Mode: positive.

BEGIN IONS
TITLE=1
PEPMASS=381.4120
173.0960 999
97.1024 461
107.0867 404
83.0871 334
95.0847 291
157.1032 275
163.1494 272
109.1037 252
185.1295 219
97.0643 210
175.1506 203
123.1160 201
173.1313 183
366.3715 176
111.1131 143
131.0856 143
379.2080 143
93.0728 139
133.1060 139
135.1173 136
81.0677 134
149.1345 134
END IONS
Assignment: Low-mass fragments fit 135.1173 C10H15+, 131.0856 C10H11+. No formula scored well. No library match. Retention 9.9 min.

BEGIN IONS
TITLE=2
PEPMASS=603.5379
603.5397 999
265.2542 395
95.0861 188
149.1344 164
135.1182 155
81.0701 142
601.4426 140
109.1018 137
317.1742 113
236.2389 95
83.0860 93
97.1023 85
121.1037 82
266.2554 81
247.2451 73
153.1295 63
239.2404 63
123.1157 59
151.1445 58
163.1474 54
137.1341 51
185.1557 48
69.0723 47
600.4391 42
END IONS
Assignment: Low-mass fragments fit 163.1474 C12H19+, 109.1018 C8H13+, 95.0861 C7H11+, 83.0860 C6H11+, 81.0701 C6H9+. No formula scored well. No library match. Retention 10.0 min.

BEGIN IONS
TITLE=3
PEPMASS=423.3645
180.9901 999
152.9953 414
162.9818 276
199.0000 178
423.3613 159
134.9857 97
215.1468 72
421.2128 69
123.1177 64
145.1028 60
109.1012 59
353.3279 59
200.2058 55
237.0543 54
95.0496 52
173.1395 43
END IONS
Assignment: Low-mass fragments fit 123.1177 C9H15+, 109.1012 C8H13+. No formula scored well. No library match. Retention 10.8 min.

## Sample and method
Sample origin: Homo sapiens
MS platform: maXis
Preparation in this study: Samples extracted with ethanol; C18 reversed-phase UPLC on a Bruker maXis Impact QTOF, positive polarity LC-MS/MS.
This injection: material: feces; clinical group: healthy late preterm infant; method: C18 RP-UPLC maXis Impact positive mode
